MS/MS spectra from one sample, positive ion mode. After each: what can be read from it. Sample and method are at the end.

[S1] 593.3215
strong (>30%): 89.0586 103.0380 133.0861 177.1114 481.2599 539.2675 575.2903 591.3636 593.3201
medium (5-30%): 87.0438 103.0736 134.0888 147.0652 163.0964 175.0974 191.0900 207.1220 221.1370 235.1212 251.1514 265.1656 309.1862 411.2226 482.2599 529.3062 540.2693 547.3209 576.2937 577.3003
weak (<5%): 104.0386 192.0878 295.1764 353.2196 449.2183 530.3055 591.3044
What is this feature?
Neutral losses: CH2O2 + H2O to 529.3062. By mass alone: 133.0861 C6H13O3+, 103.0380 C4H7O3+, 89.0586 C4H9O2+, 87.0438 C4H7O2+. Commonly read as 133.0861 (polyethylene glycol unit), 89.0586 (polyethylene glycol unit), though other structures fit. Ranked ion formulas (unconfirmed): C31H49N2O7S+ (score 0.08, explains 83%). It comes off at 3.0 min.

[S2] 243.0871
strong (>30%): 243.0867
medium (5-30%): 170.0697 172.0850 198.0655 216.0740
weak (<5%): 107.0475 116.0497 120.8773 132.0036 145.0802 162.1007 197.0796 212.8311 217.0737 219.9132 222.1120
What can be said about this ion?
Composition C12H11N4O2+; not identified further. This scan alone may not settle the call. It comes off at 3.1 min.

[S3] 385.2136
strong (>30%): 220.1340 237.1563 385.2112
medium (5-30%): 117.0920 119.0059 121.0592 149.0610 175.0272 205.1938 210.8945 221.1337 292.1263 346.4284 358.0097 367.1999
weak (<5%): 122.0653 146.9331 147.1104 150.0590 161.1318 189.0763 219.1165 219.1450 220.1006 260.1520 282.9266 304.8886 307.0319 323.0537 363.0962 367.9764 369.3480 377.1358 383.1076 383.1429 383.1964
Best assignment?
Tentative composition C22H29N2O4+. This scan alone may not settle the call. It comes off at 3.4 min.

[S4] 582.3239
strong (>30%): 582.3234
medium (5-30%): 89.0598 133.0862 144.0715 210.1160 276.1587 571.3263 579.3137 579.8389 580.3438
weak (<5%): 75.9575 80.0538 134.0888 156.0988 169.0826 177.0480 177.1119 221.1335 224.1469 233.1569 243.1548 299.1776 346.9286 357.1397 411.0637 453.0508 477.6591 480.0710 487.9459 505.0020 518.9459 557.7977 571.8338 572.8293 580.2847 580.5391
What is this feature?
By mass alone: 133.0862 C6H13O3+, 89.0598 C4H9O2+. Commonly read as 133.0862 (polyethylene glycol unit), 89.0598 (polyethylene glycol unit), though other structures fit. It comes off at 3.5 min.

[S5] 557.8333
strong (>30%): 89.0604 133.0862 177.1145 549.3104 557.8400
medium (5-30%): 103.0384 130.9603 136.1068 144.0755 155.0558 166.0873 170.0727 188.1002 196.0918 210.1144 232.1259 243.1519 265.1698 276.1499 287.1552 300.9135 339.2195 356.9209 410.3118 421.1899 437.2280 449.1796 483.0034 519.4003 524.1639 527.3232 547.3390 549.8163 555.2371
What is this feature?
By mass alone: 144.0755 C5H10N3O2+, 133.0862 C6H13O3+, 103.0384 C4H7O3+, 89.0604 C4H9O2+. Commonly read as 133.0862 (polyethylene glycol unit), 89.0604 (polyethylene glycol unit), though other structures fit. It comes off at 3.5 min.

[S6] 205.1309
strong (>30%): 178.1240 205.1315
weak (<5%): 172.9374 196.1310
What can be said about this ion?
Tentative composition C10H18N2NaO+. This scan alone may not settle the call. It comes off at 3.2 min.

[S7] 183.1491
strong (>30%): 156.1389 [C9H18NO+ loss of HCN] 183.1507 [precursor]
medium (5-30%): 85.0643 [C5H9O+ loss of C5H10N2] 141.9588 159.9664
weak (<5%): 97.9649 102.9452 112.9504 142.9784 155.9724 156.0925 161.0950
Identity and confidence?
Ion C10H19N2O+, likely [M+H]+ of C10H18N2O; structure open. Confidence 0.89. It comes off at 3.2 min.

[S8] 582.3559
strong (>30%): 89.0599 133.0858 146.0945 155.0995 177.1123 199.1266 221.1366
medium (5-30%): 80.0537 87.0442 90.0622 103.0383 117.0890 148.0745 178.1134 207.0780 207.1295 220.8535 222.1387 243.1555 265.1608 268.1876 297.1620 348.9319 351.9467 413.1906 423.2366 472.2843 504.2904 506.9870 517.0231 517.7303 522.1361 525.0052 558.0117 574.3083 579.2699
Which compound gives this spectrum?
By mass alone: 103.0383 C4H7O3+, 89.0599 C4H9O2+, 87.0442 C4H7O2+. Commonly read as 89.0599 (polyethylene glycol unit), though other structures fit. It comes off at 3.6 min.

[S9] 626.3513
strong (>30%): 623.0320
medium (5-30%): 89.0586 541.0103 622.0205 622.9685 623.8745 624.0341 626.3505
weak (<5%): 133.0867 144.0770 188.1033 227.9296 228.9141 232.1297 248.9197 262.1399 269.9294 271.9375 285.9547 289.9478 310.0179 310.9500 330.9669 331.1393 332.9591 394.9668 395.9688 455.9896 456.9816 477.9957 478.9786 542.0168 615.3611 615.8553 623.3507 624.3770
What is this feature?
Tentative composition C30H53NNaO11+. This ion alone may not settle the call. Some main peaks are unassigned, so the spectrum may be mixed. It comes off at 3.6 min.

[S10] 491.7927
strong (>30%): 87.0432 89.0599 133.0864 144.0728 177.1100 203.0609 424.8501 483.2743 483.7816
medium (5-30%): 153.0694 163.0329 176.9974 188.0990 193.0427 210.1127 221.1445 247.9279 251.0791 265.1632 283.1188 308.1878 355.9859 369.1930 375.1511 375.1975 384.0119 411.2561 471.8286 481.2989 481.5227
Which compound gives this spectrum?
By mass alone: 133.0864 C6H13O3+, 89.0599 C4H9O2+, 87.0432 C4H7O2+. Commonly read as 133.0864 (polyethylene glycol unit), 89.0599 (polyethylene glycol unit), though other structures fit. It comes off at 3.4 min.

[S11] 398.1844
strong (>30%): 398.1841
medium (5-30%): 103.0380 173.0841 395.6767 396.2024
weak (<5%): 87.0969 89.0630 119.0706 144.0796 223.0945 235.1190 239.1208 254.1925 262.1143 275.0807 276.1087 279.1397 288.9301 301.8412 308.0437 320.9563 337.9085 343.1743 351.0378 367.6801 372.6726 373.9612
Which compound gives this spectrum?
By mass alone: 119.0706 C5H11O3+, 103.0380 C4H7O3+. It comes off at 3.2 min.

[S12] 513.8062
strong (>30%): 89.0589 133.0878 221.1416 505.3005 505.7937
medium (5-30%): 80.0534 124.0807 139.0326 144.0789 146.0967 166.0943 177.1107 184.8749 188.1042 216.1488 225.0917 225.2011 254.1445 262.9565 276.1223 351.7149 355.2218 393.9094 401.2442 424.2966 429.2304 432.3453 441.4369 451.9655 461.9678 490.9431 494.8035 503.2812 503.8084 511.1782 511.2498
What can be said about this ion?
By mass alone: 146.0967 C10H12N+, 89.0589 C4H9O2+. Commonly read as 89.0589 (polyethylene glycol unit), though other structures fit. It comes off at 3.4 min.

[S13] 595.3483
strong (>30%): 344.1737 [C22H22N3O+] 345.1785 [C19H25N2O4+] 593.3329 595.3489 [precursor]
medium (5-30%): 164.0702 [C9H10NO2+] 165.0682 195.9252 199.1070 [C9H15N2O3+] 204.1103 261.9119 274.1593 [C20H20N+] 283.1359 285.1578 [C17H21N2O2+] 308.9733 322.2679 [C15H36N3O4+] 342.2018 [C16H28N3O5+] 343.1646 [C19H23N2O4+] 346.1872 [C19H26N2O4+•] 376.7936 393.9844 402.2737 [C23H36N3O3+ loss of C10H11NO3] 420.1887 [C24H26N3O4+ loss of C9H21NO2] 441.3570 469.2622 [C31H35NO3+•] 470.2649 471.2661 [C30H35N2O3+ loss of C3H12N2O3] 472.2654 [C27H38NO6+ loss of C6H9N3] 486.0313 496.9260 501.1324 506.2922 [C31H40NO5+ loss of C2H7N3O] 526.5676 554.7599 571.3226 592.2877
weak (<5%): 195.0660
Annotation?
Tentative composition C33H47N4O6+. Confidence 0.60. It comes off at 3.7 min.

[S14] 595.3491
strong (>30%): 470.2661 595.3478 [precursor]
medium (5-30%): 164.0746 285.1564 343.1642 [C19H23N2O4+] 344.1706 [C19H24N2O4+•] 345.1836 [C24H25O2+] 346.1864 471.2701 472.2758 593.3340
weak (<5%): 111.0825 161.1311 [C12H17+] 166.0859 [C9H12NO2+] 179.0990 187.1420 188.0984 202.0565 210.1241 [C10H16N3O2+] 228.1234 [C11H18NO4+] 228.1520 257.1265 [C15H17N2O2+] 272.1181 [C18H14N3+] 345.2554 [C26H33+] 360.9599 412.2543 422.9836 469.2539 504.9237 512.0923 530.4245 537.3979 551.9971 554.6660 565.9527 592.3049
What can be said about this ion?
Ion C33H47N4O6+, likely [M+H]+ of C33H46N4O6; structure open. This scan alone may not settle the call. Confidence 0.74. It comes off at 3.8 min.

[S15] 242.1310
strong (>30%): 168.0570 [C9H11ClN+ loss of C4H10O] 242.1313 [precursor]
medium (5-30%): 115.0557 169.0598 170.0570 186.0629
weak (<5%): 84.9368 109.0432 113.0588 116.0658 147.1109 153.0321 155.0141 169.9976 188.0596 207.1244 214.9070 222.0914 224.1194 224.2080 225.8581
Which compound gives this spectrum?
Tentative composition C13H21ClNO+. The call may need more than this one scan. Confidence 0.61. It comes off at 3.2 min.
Ranked candidates for C13H20ClNO [M+H]+: threo-Dihydrobupropion, CC(NC(C)(C)C)C(O)c1cccc(Cl)c1 (0.52) | none of these (0.48)

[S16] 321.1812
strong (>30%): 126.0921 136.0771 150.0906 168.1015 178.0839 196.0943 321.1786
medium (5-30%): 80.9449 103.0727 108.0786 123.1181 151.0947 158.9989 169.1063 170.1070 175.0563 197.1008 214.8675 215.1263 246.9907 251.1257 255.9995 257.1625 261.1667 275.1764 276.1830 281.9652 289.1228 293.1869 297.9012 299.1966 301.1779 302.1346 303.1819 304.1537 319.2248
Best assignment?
Tentative composition C17H25N2O4+. It comes off at 3.5 min.

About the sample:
Species: Homo sapiens
MS platform: maXis
Preparation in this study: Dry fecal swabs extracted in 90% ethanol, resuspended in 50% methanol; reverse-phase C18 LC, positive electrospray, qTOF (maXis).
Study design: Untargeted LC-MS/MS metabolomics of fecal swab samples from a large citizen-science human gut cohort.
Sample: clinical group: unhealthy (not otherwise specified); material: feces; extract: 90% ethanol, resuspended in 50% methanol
Title: AmericanGut3K dataset
Tags: Fecal
Accession: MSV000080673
